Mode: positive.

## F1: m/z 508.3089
83.0855 10 C6H11+
97.1011 40 C7H13+
107.0855 25 C8H11+
109.1010 58 C8H13+
125.0959 70
135.0801 18
153.0907 20 C9H13O2+
155.1064 38 C9H15O2+
171.1016 17 C9H15O3+
173.1171 66 C9H17O3+
189.1119 36 C9H17O4+
217.1433 47 C11H21O4+
227.1275 43 C12H19O4+
229.1438 13 C12H21O4+
273.1693 46 C14H25O5+
275.1488 45 C13H23O6+
427.2233 13
473.2737 100 C24H41O9+ (H2O + NH3 lost)
ID: C24H46NO10+; most likely C24H42O10 as [M+NH4]+. No structure assigned. (p = 0.86). Retention time: 297 s.

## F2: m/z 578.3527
83.0855 58 C6H11+
97.1010 58 C7H13+
111.0803 32 C7H11O+
125.0959 90
157.0856 21 C8H13O3+
171.1012 20 C9H15O3+
175.0962 46 C8H15O4+
189.1117 99 C9H17O4+
213.1116 48 C11H17O4+
227.1274 100 C12H19O4+
245.1374 39 C12H21O5+
355.2109 44 C19H31O6+
369.2259 26 C20H33O6+
373.2215 52 C19H33O7+
387.2368 30 C20H35O7+
401.2166 31 C20H33O8+
525.3034 36 C28H45O9+ (2 H2O + NH3 lost)
543.3150 33 C28H47O10+ (H2O + NH3 lost)
ID: Best ion formula, uncertain: C28H52NO11+. Retention time: 297 s.

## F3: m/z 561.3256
79.0542 16 C6H7+
83.0855 70 C6H11+
97.1010 72 C7H13+
107.0854 29 C8H11+
111.0802 41 C7H11O+
125.0959 100
129.0908 16 C7H13O2+
157.0854 22 C8H13O3+
171.1013 18 C9H15O3+
175.0962 37 C8H15O4+
189.1117 76 C9H17O4+
213.1115 29 C11H17O4+
227.1275 62 C12H19O4+
245.1368 20
355.2105 21 C19H31O6+
373.2207 22 C19H33O7+
525.3042 17 C28H45O9+ (2 H2O lost)
543.3175 17 C28H47O10+ (H2O lost)
ID: Best ion formula, uncertain: C28H49O11+. Retention time: 297 s.

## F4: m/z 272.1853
81.0699 10 C6H9+
82.0650 6 C5H8N+
83.0857 8 C6H11+
85.1011 7 C6H13+
93.0698 8 C7H9+
95.0855 12 C7H11+
100.0755 81 C5H10NO+
104.0703 31 C4H10NO2+
163.1120 10 C11H15O+
211.2056 14
224.2363 15
227.1281 18 C12H19O4+ (C2H7N lost)
236.2355 11
254.2476 100
ID: Best ion formula, uncertain: C14H26NO4+. (p = 0.56). Retention time: 298 s.

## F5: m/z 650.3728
83.0855 13 C6H11+
97.1011 38 C7H13+
107.0854 12 C8H11+
109.1011 20 C8H13+
125.0959 66
155.1063 12 C9H15O2+
171.1013 20 C9H15O3+
173.1171 18 C9H17O3+
189.1118 65 C9H17O4+
227.1275 100 C12H19O4+
245.1382 14 C12H21O5+
397.2216 17 C21H33O7+
399.2373 22 C21H35O7+
415.2315 27 C21H35O8+
427.2314 23 C22H35O8+
445.2426 30 C22H37O9+
569.3292 16 C30H49O10+ (CH7NO3 lost)
615.3348 13 C31H51O12+ (H2O + NH3 lost)
ID: Best ion formula, uncertain: C31H56NO13+. Retention time: 298 s.

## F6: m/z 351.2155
79.0544 22 C6H7+
81.0699 39 C6H9+
93.0697 37 C7H9+
95.0854 39 C7H11+
99.0440 20 C5H7O2+
99.0803 20 C6H11O+
105.0699 26 C8H9+
107.0854 31 C8H11+
109.0646 30 C7H9O+
119.0853 30 C9H11+
121.1011 29 C9H13+
123.0803 25 C8H11O+
145.1010 21 C11H13+
147.1166 20 C11H15+
151.1109 22 C10H15O+
161.0958 21 C11H13O+
163.1108 20 C11H15O+
351.2143 100 C18H32NaO5+ precursor
ID: Best ion formula, uncertain: C18H32NaO5+. (p = 0.58). Retention time: 300 s.

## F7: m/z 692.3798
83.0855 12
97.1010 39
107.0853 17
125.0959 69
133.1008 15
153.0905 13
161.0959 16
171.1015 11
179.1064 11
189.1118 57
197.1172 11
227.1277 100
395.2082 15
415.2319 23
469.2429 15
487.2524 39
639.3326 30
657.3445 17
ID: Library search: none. Formula candidates: C40H54NO9+ (score 0.23, explains 94%). Precursor loses H2O + NH3 to 657.3445. Fragments with one fitting formula: 171.1015 C9H15O3+, 133.1008 C10H13+, 107.0853 C8H11+, 97.1010 C7H13+, 83.0855 C6H11+. Retention time: 301 s.

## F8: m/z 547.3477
79.0543 15 C6H7+
81.0699 11 C6H9+
83.0855 23 C6H11+
97.1011 68 C7H13+
107.0854 22 C8H11+
125.0959 100
143.1064 17 C8H15O2+
153.0907 12 C9H13O2+
189.1118 66 C9H17O4+
217.1429 17 C11H21O4+
227.1274 20 C12H19O4+
245.1379 19 C12H21O5+
359.2422 20 C19H35O6+
369.2266 26 C20H33O6+
387.2371 50 C20H35O7+
511.3255 12 C28H47O8+ (2 H2O lost)
529.3369 15 C28H49O9+ (H2O lost)
547.3545 11
ID: C28H51O10+; most likely C28H50O10 as [M+H]+. No structure assigned. (p = 0.84). Retention time: 301 s.

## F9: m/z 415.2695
79.0543 27 C6H7+
81.0699 13 C6H9+
83.0856 23 C6H11+
93.0699 8 C7H9+
97.1011 88 C7H13+
107.0854 43 C8H11+
109.1010 5 C8H13+
125.0959 100
135.0802 19
143.1065 7 C8H15O2+
153.0908 20 C9H13O2+
171.1014 9 C9H15O3+
171.1377 6 C10H19O2+
189.1118 22 C9H17O4+
199.1325 7 C11H19O3+
217.1434 29 C11H21O4+
227.1275 5 C12H19O4+
415.2705 34 C22H39O7+ precursor
ID: Best ion formula, uncertain: C22H39O7+. Another ion of the same compound would help confirm this. (p = 0.76). Retention time: 302 s.

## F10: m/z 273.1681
79.0542 15 C6H7+
81.0700 9 C6H9+
83.0855 22 C6H11+
93.0697 13 C7H9+
97.1011 89 C7H13+
105.0700 8 C8H9+
107.0854 39 C8H11+
109.1011 12 C8H13+
117.0697 6 C9H9+
125.0960 100
135.0802 23
153.0912 17 C9H13O2+
161.0958 12 C11H13O+
171.1016 16 C9H15O3+
171.1164 6 C13H15+
189.1120 37 C9H17O4+ (C5H8O lost)
217.1429 24 C11H21O4+ (C3H4O lost)
273.1665 26 C14H25O5+ precursor
ID: C14H25O5+; most likely C14H24O5 as [M+H]+. No structure assigned. (p = 0.83). Retention time: 303 s.

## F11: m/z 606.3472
83.0856 36 C6H11+
97.1011 42 C7H13+
111.0803 17 C7H11O+
125.0959 62
153.0907 18 C9H13O2+
157.0857 18 C8H13O3+
171.1014 17 C9H15O3+
175.0962 21 C8H15O4+
189.1118 52 C9H17O4+
213.1118 45 C11H17O4+
227.1275 100 C12H19O4+
245.1380 16 C12H21O5+
383.2058 39 C20H31O7+
397.2217 22 C21H33O7+
401.2163 50 C20H33O8+
415.2321 24 C21H35O8+
553.2993 25 C29H45O10+ (2 H2O + NH3 lost)
571.3103 22 C29H47O11+ (H2O + NH3 lost)
ID: Best ion formula, uncertain: C29H52NO12+. Retention time: 303 s.

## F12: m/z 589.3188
83.0856 48 C6H11+
97.1011 55 C7H13+
107.0854 20 C8H11+
111.0802 23 C7H11O+
125.0959 84
139.0752 22 C8H11O2+
153.0909 32 C9H13O2+
157.0859 18 C8H13O3+
171.1017 15 C9H15O3+
175.0965 29 C8H15O4+
189.1118 66 C9H17O4+
213.1118 49 C11H17O4+
227.1275 100 C12H19O4+
383.2064 26 C20H31O7+
397.2234 20 C21H33O7+
401.2159 42 C20H33O8+
415.2338 17 C21H35O8+
553.2996 19 C29H45O10+ (2 H2O lost)
ID: Best ion formula, uncertain: C29H49O12+. Retention time: 303 s.

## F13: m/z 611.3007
81.0696 3 C6H9+
83.0853 4 C6H11+
93.0695 3 C7H9+
95.0849 2 C7H11+
97.1011 3 C7H13+
107.0853 3 C8H11+
109.0641 2 C7H9O+
109.1004 2 C8H13+
125.0960 8
189.1113 4 C9H17O4+
197.0774 6 C8H14NaO4+
211.0936 15 C9H16NaO4+
213.1103 5 C9H18NaO4+
225.1087 2 C10H18NaO4+
227.1269 8 C12H19O4+
423.1966 19 C20H32NaO8+
437.2134 9 C21H34NaO8+
611.2995 100 C29H48NaO12+ precursor
ID: Best ion formula, uncertain: C29H48NaO12+. Retention time: 303 s.

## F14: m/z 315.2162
79.0543 21 C6H7+
81.0700 18 C6H9+
83.0856 18 C6H11+
89.0598 4
95.0857 4 C7H11+
97.1011 74 C7H13+
99.0804 100 C6H11O+
107.0854 21 C8H11+
115.0866 5
117.0908 18 C6H13O2+
125.0960 72
143.1064 19 C8H15O2+
173.1176 6 C9H17O3+
189.1118 8 C9H17O4+
199.1321 6 C11H19O3+
226.2163 6
254.2486 6
315.2167 55 C17H31O5+ precursor
ID: Best ion formula, uncertain: C17H31O5+. (p = 0.62). Retention time: 304 s.

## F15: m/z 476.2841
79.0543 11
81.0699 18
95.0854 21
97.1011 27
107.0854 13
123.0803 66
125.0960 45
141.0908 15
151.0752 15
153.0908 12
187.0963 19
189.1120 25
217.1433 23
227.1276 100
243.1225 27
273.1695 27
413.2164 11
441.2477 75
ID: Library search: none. Formula candidates: C23H42NO9+ (score 0.68, explains 100%). The first would be C23H38O9 as [M+NH4]+. If C23H42NO9+: fragments: 441.2477 C23H37O8+, 413.2164 C21H33O8+, 273.1695 C14H25O5+, 243.1225 C12H19O5+, 227.1276 C12H19O4+, 217.1433 C11H21O4+, 189.1120 C9H17O4+, 187.0963 C9H15O4+, 153.0908 C9H13O2+, 151.0752 C9H11O2+, 141.0908 C8H13O2+, 123.0803 C8H11O+, 107.0854 C8H11+, 97.1011 C7H13+, 95.0854 C7H11+, 81.0699 C6H9+, 79.0543 C6H7+. Precursor loses H2O + NH3 to 441.2477. Retention time: 304 s.

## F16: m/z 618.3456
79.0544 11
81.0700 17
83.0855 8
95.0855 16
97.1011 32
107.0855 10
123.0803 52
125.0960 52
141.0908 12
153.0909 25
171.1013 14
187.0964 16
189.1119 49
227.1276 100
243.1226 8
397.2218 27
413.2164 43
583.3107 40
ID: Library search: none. Formula candidates: C30H52NO12+ (score 0.17, explains 100%). Fragments with one fitting formula: 171.1013 C9H15O3+, 141.0908 C8H13O2+, 123.0803 C8H11O+, 107.0855 C8H11+, 97.1011 C7H13+, 95.0855 C7H11+, 83.0855 C6H11+, 81.0700 C6H9+, 79.0544 C6H7+. Retention time: 305 s.

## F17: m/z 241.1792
79.0543 36 C6H7+
81.0700 100 C6H9+
83.0856 16 C6H11+
85.0649 17 C5H9O+
91.0541 17 C7H7+
93.0698 70 C7H9+
95.0855 36 C7H11+
97.0648 16 C6H9O+
99.0440 33 C5H7O2+
107.0854 46 C8H11+
117.0698 18 C9H9+
121.1010 27 C9H13+
131.0853 23 C10H11+
133.1014 20
135.1166 29 C10H15+
149.1321 45 C11H17+ (C3H8O3 lost)
159.1168 29 C12H15+ (C2H10O3 lost)
195.1369 17 C12H19O2+ (C2H6O lost)
ID: A weak lead: FA 12:2;O ethyl ester, C14H24O3, [M+H]+. (p = 0.58). Retention time: 305 s.

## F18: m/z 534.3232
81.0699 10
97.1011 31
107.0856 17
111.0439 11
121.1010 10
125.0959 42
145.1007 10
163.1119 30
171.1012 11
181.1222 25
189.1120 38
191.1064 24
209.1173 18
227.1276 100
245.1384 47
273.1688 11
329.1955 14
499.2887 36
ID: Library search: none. Formula candidates: C30H48NO5S+ (score 0.23, explains 96%). Fragments with one fitting formula: 171.1012 C9H15O3+, 163.1119 C11H15O+, 145.1007 C11H13+, 121.1010 C9H13+, 111.0439 C6H7O2+, 107.0856 C8H11+, 97.1011 C7H13+, 81.0699 C6H9+. Retention time: 306 s.

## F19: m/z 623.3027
81.0698 4 C6H9+
83.0854 4 C6H11+
95.0855 3 C7H11+
97.1008 7 C7H13+
107.0851 3 C8H11+
109.1012 2 C8H13+
123.0799 2 C8H11O+
125.0958 11
133.1007 2 C10H13+
161.0959 2 C11H13O+
189.1114 6 C9H17O4+
209.0780 27 C9H14NaO4+
211.0940 11 C9H16NaO4+
227.1279 8 C12H19O4+
435.1972 16 C21H32NaO8+
437.2137 12 C21H34NaO8+
588.3403 2
623.2997 100 C30H48NaO12+ precursor
ID: Best ion formula, uncertain: C30H48NaO12+. (p = 0.58). Retention time: 306 s.

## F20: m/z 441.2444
79.0542 5 C6H7+
81.0699 10 C6H9+
83.0854 5 C6H11+
93.0697 6 C7H9+
95.0491 4 C6H7O+
95.0853 10 C7H11+
97.1014 9 C7H13+
105.0695 4 C8H9+
107.0851 8 C8H11+
109.1009 4 C8H13+
119.0851 4 C9H11+
121.1007 5 C9H13+
123.0805 12 C8H11O+
125.0958 12
135.0802 5
149.0961 4 C10H13O+
151.0752 5 C9H11O2+
441.2452 100 C21H38NaO8+ precursor
ID: C21H38NaO8+; most likely C21H38O8 as [M+Na]+. No structure assigned. Another ion of the same compound would help confirm this. (p = 0.72). Retention time: 307 s.

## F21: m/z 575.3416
79.0543 10 C6H7+
83.0856 19 C6H11+
97.1011 69 C7H13+
107.0855 21 C8H11+
125.0959 100
135.0800 10
143.1065 11 C8H15O2+
153.0909 16 C9H13O2+
171.1013 21 C9H15O3+
189.1119 95 C9H17O4+
227.1275 83 C12H19O4+
245.1380 21 C12H21O5+
369.2269 43 C20H33O6+
387.2376 46 C20H35O7+
397.2213 12 C21H33O7+
415.2323 25 C21H35O8+
539.3206 28 C29H47O9+ (2 H2O lost)
557.3311 18 C29H49O10+ (H2O lost)
ID: Best ion formula, uncertain: C29H51O11+. Retention time: 308 s.

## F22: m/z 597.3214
79.0541 3 C6H7+
93.0694 3 C7H9+
95.0850 4 C7H11+
97.1006 7 C7H13+
99.0439 3 C5H7O2+
107.0850 4 C8H11+
121.1002 2 C9H13+
125.0962 12
135.0797 3
149.0958 3 C10H13O+
167.0692 4 C9H11O3+
183.0980 3 C8H16NaO3+
189.1120 4 C9H17O4+
211.0935 11 C9H16NaO4+
227.1266 6 C12H19O4+
409.2184 17 C20H34NaO7+
437.2117 5
597.3221 100 C29H50NaO11+ precursor
ID: Best ion formula, uncertain: C29H50NaO11+. Retention time: 308 s.

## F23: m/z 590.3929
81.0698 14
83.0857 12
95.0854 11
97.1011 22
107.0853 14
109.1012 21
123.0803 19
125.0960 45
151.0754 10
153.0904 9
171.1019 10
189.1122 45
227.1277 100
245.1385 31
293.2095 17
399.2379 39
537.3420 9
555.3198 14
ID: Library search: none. No confident formula. Fragments with one fitting formula: 171.1019 C9H15O3+, 123.0803 C8H11O+, 109.1012 C8H13+, 107.0853 C8H11+, 97.1011 C7H13+, 95.0854 C7H11+, 83.0857 C6H11+, 81.0698 C6H9+. Retention time: 310 s.

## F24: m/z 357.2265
79.0544 19 C6H7+
81.0699 16 C6H9+
83.0856 36 C6H11+
85.1012 13 C6H13+
93.0699 15 C7H9+
95.0854 100 C7H11+
97.1009 37 C7H13+
107.0854 20 C8H11+
109.1010 21 C8H13+
111.0804 13 C7H11O+
113.0961 13 C7H13O+
121.1008 12 C9H13+
125.0958 43
159.1013 10 C8H15O3+
189.1117 10 C9H17O4+
215.1275 8 C11H19O4+
268.2633 44
357.2281 33 C19H33O6+ precursor
ID: C19H33O6+; most likely C19H32O6 as [M+H]+. No structure assigned. This scan alone may not settle the call. (p = 0.72). Retention time: 310 s.

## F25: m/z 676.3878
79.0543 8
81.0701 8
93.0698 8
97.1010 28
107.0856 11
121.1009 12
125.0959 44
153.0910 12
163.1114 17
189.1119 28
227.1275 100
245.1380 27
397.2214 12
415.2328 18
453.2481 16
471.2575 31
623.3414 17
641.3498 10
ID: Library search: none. Formula candidates: C33H58NO13+ (score 0.20, explains 100%). Fragments with one fitting formula: 163.1114 C11H15O+, 121.1009 C9H13+, 107.0856 C8H11+, 97.1010 C7H13+, 93.0698 C7H9+, 81.0701 C6H9+, 79.0543 C6H7+. Retention time: 311 s.

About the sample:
Source given for the study: Homo sapiens
Instrument: Q Exactive
This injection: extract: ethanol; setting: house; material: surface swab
Data set: Homechem LCMS data
